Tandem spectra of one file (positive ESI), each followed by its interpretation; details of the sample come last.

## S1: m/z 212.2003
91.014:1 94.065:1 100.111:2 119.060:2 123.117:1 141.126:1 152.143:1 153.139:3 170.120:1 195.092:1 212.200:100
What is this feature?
Likely formula C13H25NO ([M+H]+, ion C13H26NO+). Eluted at 34.0 min.

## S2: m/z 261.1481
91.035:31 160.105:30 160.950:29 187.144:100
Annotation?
Best ion formula, uncertain: C16H21O3+. This ion alone may not settle the call. Eluted at 33.2 min.

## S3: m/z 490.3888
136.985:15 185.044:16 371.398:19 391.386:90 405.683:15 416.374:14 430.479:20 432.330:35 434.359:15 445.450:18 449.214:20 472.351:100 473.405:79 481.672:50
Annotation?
Best ion formula, uncertain: C30H52NO4+. Some main peaks are unassigned, so the spectrum may be mixed. Eluted at 32.4 min.

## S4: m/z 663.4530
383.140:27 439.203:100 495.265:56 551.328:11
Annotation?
Likely Tris(2,4-di-tert-butylphenyl)phosphate, CC(C)(C)c1ccc(OP(=O)(Oc2ccc(C(C)(C)C)cc2C(C)(C)C)Oc2ccc(C(C)(C)C)cc2C(C)(C)C)c(C(C)(C)C)c1 or a close isomer (C42H63O4P, [M+H]+). Class: Organic phosphoric acids and derivatives. (p = 0.83). Eluted at 33.1 min.
Fragment ions: 383.140 C22H24O4P+; 439.203 C26H32O4P+; 495.265 C30H40O4P+ loss of C12H24; 551.328 C34H48O4P+ loss of C8H16
Candidates for C42H63O4P [M+H]+, with the chance of each: Tris(2,4-di-tert-butylphenyl)phosphate, CC(C)(C)c1ccc(OP(=O)(Oc2ccc(C(C)(C)C)cc2C(C)(C)C)Oc2ccc(C(C)(C)C)cc2C(C)(C)C)c(C(C)(C)C)c1 (0.43); tris(3,5-ditert-butylphenyl) phosphate, CC(C)(C)c1cc(OP(=O)(Oc2cc(C(C)(C)C)cc(C(C)(C)C)c2)Oc2cc(C(C)(C)C)cc(C(C)(C)C)c2)cc(C(C)(C)C)c1 (0.03); something else (0.54)

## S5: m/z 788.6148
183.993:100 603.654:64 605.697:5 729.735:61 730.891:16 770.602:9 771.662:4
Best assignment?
Best ion formula, uncertain: C44H87NO8P+. Eluted at 32.4 min.

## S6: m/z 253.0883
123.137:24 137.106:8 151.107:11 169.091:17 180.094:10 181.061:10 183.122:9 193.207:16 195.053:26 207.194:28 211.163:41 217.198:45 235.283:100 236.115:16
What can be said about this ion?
No confident match or formula. Eluted at 31.9 min.

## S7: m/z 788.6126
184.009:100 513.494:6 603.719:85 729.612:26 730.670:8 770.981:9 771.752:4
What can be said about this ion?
Best ion formula, uncertain: C44H87NO8P+. Eluted at 33.5 min.

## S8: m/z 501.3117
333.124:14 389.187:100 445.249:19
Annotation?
Likely formula C30H45O4P ([M+H]+, ion C30H46O4P+). (p = 0.78). Eluted at 33.2 min.
Fragment ions: 333.124 C18H22O4P+ loss of C12H24; 389.187 C22H30O4P+ loss of C8H16; 445.249 C26H38O4P+ loss of C4H8
Candidates for C30H45O4P [M+H]+, with the chance of each: CC1c2cc(C(C)(C)C)cc(C(C)(C)C)c2OP(=O)(O)Oc2c1cc(C(C)(C)C)cc2C(C)(C)C (0.22); Cc1c(C(C)(C)C)cc(C(C)(C)C)c2c1-c1c(C)c(C(C)(C)C)cc(C(C)(C)C)c1OP(=O)(O)O2 (0.06); CC(C)(C)c1cc2c(c(C(C)(C)C)c1)OP(=O)(O)Oc1c(cc(C(C)(C)C)cc1C(C)(C)C)CC2 (0.04); something else (0.68)

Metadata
Species: Papio anubis
Instrument: LTQ Orbitrap Velos (Thermo Scientific)
This injection: material: fetal cardiac tissue
Study: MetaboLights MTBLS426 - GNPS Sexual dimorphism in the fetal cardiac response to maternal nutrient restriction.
Keywords: Papio anubis
